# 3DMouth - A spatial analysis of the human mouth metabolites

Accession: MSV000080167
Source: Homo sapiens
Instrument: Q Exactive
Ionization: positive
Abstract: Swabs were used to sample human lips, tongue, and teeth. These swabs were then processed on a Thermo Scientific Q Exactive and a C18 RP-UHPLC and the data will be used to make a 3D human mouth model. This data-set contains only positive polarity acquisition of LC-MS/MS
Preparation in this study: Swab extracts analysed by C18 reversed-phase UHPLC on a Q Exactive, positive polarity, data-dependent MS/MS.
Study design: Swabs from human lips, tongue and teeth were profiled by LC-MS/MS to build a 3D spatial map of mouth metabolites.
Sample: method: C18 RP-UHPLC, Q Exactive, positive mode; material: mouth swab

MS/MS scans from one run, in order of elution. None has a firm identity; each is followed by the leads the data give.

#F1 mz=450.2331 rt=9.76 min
strong (>30%): 155.0700 [C8H11O3+] 433.2062 [C20H33O10+]
medium (5-30%): 173.0807 [C8H13O4+] 434.2093 217.1068 [C10H17O5+] 111.0442 [C6H7O2+] 389.1793 [C18H29O9+] 156.0759
weak (<5%): 129.0562 [C6H9O3+] 83.0505 [C5H7O+] 433.1496
Assignment: [M+NH4]+ of C20H32O10, probably 1,4,7,14,17,20-hexaoxacyclohexacosane-8,13,21,26-tetrone, O=C1CCCCC(=O)OCCOCCOC(=O)CCCCC(=O)OCCOCCO1.
Chance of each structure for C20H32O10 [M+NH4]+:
- 1,4,7,14,17,20-hexaoxacyclohexacosane-8,13,21,26-tetrone, O=C1CCCCC(=O)OCCOCCOC(=O)CCCCC(=O)OCCOCCO1: 0.74
- something else: 0.26

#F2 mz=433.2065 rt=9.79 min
strong (>30%): 155.0700 [C8H11O3+] 433.2061 [C20H33O10+ (precursor)]
medium (5-30%): 173.0806 [C8H13O4+] 217.1067 [C10H17O5+] 111.0442 [C6H7O2+] 98.9845 156.0733 389.1799 [C18H29O9+] 129.0545 [C6H9O3+] 83.0496 [C5H7O+]
weak (<5%): 127.0753 [C7H11O2+]
Assignment: Tentatively 1,4,7,14,17,20-hexaoxacyclohexacosane-8,13,21,26-tetrone, O=C1CCCCC(=O)OCCOCCOC(=O)CCCCC(=O)OCCOCCO1 (C20H32O10, [M+H]+).
Chance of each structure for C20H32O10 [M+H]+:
- 1,4,7,14,17,20-hexaoxacyclohexacosane-8,13,21,26-tetrone, O=C1CCCCC(=O)OCCOCCOC(=O)CCCCC(=O)OCCOCCO1: 0.67
- something else: 0.33

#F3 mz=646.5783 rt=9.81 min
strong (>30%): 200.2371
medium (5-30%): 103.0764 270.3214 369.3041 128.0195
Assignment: Candidate ion formulas, none certain: C41H76NO4+ (75% of fragment height). If C41H76NO4+: peaks explained: 369.3041 C22H41O4+, 200.2371 C13H30N+, 103.0764 C5H11O2+.

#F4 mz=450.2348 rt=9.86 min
strong (>30%): 155.0701 [C8H11O3+] 433.2062 [C20H33O10+]
medium (5-30%): 434.2101 173.0807 [C8H13O4+] 217.1104 389.1794 [C18H29O9+] 111.0443 [C6H7O2+] 156.0759
weak (<5%): 83.0505 [C5H7O+] 129.0563 [C6H9O3+]
Assignment: [M+NH4]+ of C20H32O10, probably 1,4,7,14,17,20-hexaoxacyclohexacosane-8,13,21,26-tetrone, O=C1CCCCC(=O)OCCOCCOC(=O)CCCCC(=O)OCCOCCO1. Class: Carboxylic acids and derivatives.
Chance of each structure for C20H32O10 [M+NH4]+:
- 1,4,7,14,17,20-hexaoxacyclohexacosane-8,13,21,26-tetrone, O=C1CCCCC(=O)OCCOCCOC(=O)CCCCC(=O)OCCOCCO1: 0.74
- something else: 0.26

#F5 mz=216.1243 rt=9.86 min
strong (>30%): 173.0809 [C7H10N4Na+] 155.0701 216.1244 [C9H15N5Na+ (precursor)] 175.0977 134.0712 [C7H8N3+] 176.0951 111.0443
medium (5-30%): 135.0680 [C6H7N4+] 176.1072 129.0562 149.0840 [C7H9N4+] 177.1029 110.0728 [C5H8N3+] 136.0885 [C7H10N3+] 95.0608 [C5H7N2+] 97.0765 [C5H9N2+] 107.0606 [C6H7N2+] 148.0886 [C8H10N3+] 122.0715 [C6H8N3+] 199.0974 [C9H12N4Na+] 172.1355 81.0461 [C4H5N2+] 189.1130 [C8H14N4Na+] 200.0960 174.0930 83.0498 101.0612 136.0760 89.0602 137.0823 [C6H9N4+] 190.1117 120.0560 [C6H6N3+] 161.0844 [C8H9N4+] 177.1151 [C9H13N4+] 163.0977 158.0732
Assignment: Ion formula probably C9H15N5Na+. This ion alone may not settle the call.

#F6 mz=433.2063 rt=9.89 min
strong (>30%): 155.0701 [C8H11O3+] 433.2062 [C20H33O10+ (precursor)]
medium (5-30%): 173.0806 [C8H13O4+] 217.1067 [C10H17O5+] 111.0442 [C6H7O2+] 156.0734 389.1799 [C18H29O9+] 83.0496 [C5H7O+] 129.0545 [C6H9O3+] 98.9844
weak (<5%): 127.0754 [C7H11O2+]
Assignment: Tentatively 1,4,7,14,17,20-hexaoxacyclohexacosane-8,13,21,26-tetrone, O=C1CCCCC(=O)OCCOCCOC(=O)CCCCC(=O)OCCOCCO1 (C20H32O10, [M+H]+). Class: Carboxylic acids and derivatives.
Chance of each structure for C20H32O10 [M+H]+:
- 1,4,7,14,17,20-hexaoxacyclohexacosane-8,13,21,26-tetrone, O=C1CCCCC(=O)OCCOCCOC(=O)CCCCC(=O)OCCOCCO1: 0.67
- something else: 0.33

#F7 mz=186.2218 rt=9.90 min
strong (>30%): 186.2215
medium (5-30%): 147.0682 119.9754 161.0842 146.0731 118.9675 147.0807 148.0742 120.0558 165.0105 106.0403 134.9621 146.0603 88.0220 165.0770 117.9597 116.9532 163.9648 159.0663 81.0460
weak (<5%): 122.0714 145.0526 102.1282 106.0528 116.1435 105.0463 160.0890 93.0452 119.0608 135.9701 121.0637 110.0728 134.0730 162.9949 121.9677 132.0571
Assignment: Ion formula probably C12H28N+. May be an in-source fragment.

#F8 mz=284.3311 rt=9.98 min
strong (>30%): 284.3304 [C19H42N+ (precursor)]
medium (5-30%): 186.2214 [C12H28N+]
weak (<5%): 261.8943 187.2254 99.0819 233.8995 110.0729 172.2085 [C11H26N+] 116.9735 102.1290 [C6H16N+] 238.8824 243.1390 175.0996 122.0724 202.1113 161.0837 136.0882
Assignment: Ion formula probably C19H42N+. This scan alone may not settle the call.

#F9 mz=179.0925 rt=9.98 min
strong (>30%): 137.0820 [C6H9N4+]
medium (5-30%): 95.0607 [C5H7N2+] 138.1022 136.0868 [C7H10N3+] 179.0926 [C8H11N4O+ (precursor)] 110.0715 [C5H8N3+] 97.0764 [C5H9N2+] 139.0976 112.0872 [C5H10N3+] 122.0713 [C6H8N3+] 162.1022 111.0918 [C6H11N2+] 96.0562 [C4H6N3+] 109.0761 [C6H9N2+] 137.1059 139.0611 [C5H7N4O+] 120.0559 [C6H6N3+] 161.0818 [C8H9N4+] 163.0969 81.0452 [C4H5N2+] 116.9719 83.0609 [C4H7N2+] 138.0861 121.0760 [C7H9N2+] 98.0717 [C4H8N3+] 123.0918 [C7H11N2+] 124.0871 [C6H10N3+] 138.0659 [C6H8N3O+]
weak (<5%): 134.0709 [C7H8N3+] 164.1181 151.0973 [C7H11N4+]
Assignment: Likely formula C8H10N4O ([M+H]+, ion C8H11N4O+).

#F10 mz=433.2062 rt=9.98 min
strong (>30%): 155.0700 [C8H11O3+] 433.2061 [C20H33O10+ (precursor)]
medium (5-30%): 173.0806 [C8H13O4+] 217.1067 [C10H17O5+] 111.0442 [C6H7O2+] 156.0734 389.1799 [C18H29O9+] 83.0496 [C5H7O+] 129.0546 [C6H9O3+]
weak (<5%): 127.0753 [C7H11O2+]
Assignment: Tentatively 1,4,7,14,17,20-hexaoxacyclohexacosane-8,13,21,26-tetrone, O=C1CCCCC(=O)OCCOCCOC(=O)CCCCC(=O)OCCOCCO1 (C20H32O10, [M+H]+). Class: Carboxylic acids and derivatives.
Chance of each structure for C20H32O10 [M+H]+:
- 1,4,7,14,17,20-hexaoxacyclohexacosane-8,13,21,26-tetrone, O=C1CCCCC(=O)OCCOCCOC(=O)CCCCC(=O)OCCOCCO1: 0.67
- something else: 0.33

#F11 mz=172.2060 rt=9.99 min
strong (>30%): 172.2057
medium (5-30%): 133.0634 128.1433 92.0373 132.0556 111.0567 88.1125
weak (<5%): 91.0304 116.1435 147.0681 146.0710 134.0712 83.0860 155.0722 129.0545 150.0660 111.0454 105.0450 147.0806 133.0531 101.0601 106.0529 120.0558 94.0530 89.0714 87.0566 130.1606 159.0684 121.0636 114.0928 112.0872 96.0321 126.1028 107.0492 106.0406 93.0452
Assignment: Ion formula probably C11H26N+. This spectrum alone may not be enough to confirm it.

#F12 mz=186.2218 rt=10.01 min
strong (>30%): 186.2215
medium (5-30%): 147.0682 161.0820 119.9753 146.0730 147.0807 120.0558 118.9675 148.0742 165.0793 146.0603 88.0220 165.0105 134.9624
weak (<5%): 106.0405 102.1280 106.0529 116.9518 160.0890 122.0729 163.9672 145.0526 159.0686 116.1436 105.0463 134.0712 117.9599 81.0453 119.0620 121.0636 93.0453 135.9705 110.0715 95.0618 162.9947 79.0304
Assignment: Ion formula probably C12H28N+. May be an in-source fragment.

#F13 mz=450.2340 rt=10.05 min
strong (>30%): 155.0700 [C8H11O3+] 433.2061 [C20H33O10+]
medium (5-30%): 434.2092 173.0807 [C8H13O4+] 217.1068 [C10H17O5+] 111.0443 [C6H7O2+] 389.1801 [C18H29O9+] 156.0736 129.0548 [C6H9O3+] 83.0505 [C5H7O+]
Assignment: [M+NH4]+ of C20H32O10, probably 1,4,7,14,17,20-hexaoxacyclohexacosane-8,13,21,26-tetrone, O=C1CCCCC(=O)OCCOCCOC(=O)CCCCC(=O)OCCOCCO1. Class: Carboxylic acids and derivatives.
Chance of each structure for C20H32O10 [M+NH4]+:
- 1,4,7,14,17,20-hexaoxacyclohexacosane-8,13,21,26-tetrone, O=C1CCCCC(=O)OCCOCCOC(=O)CCCCC(=O)OCCOCCO1: 0.74
- something else: 0.26

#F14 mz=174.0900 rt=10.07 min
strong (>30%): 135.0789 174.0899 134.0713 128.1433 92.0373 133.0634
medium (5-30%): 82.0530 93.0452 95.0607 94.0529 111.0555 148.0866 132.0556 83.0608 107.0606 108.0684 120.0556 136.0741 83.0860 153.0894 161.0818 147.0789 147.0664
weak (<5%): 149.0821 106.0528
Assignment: Small ions: 83.0860 C6H11+.

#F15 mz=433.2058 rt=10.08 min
strong (>30%): 155.0700 [C8H11O3+] 433.2061 [C20H33O10+ (precursor)]
medium (5-30%): 173.0806 [C8H13O4+] 217.1067 [C10H17O5+] 111.0442 [C6H7O2+] 156.0734 389.1796 [C18H29O9+] 83.0496 [C5H7O+] 129.0545 [C6H9O3+]
weak (<5%): 127.0754 [C7H11O2+]
Assignment: Tentatively 1,4,7,14,17,20-hexaoxacyclohexacosane-8,13,21,26-tetrone, O=C1CCCCC(=O)OCCOCCOC(=O)CCCCC(=O)OCCOCCO1 (C20H32O10, [M+H]+). Class: Carboxylic acids and derivatives.
Chance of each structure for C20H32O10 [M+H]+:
- 1,4,7,14,17,20-hexaoxacyclohexacosane-8,13,21,26-tetrone, O=C1CCCCC(=O)OCCOCCOC(=O)CCCCC(=O)OCCOCCO1: 0.67
- something else: 0.33

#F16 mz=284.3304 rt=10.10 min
strong (>30%): 284.3304 [C19H42N+ (precursor)]
medium (5-30%): 186.2214 [C12H28N+]
weak (<5%): 187.2247 99.0819 233.8999 202.1089 261.8987 161.0840 243.1385 122.0726 172.2085 [C11H26N+] 149.0841 136.0883 198.2244 [C13H28N+] 102.1291 [C6H16N+] 110.0728
Assignment: Ion formula probably C19H42N+. This scan alone may not settle the call.
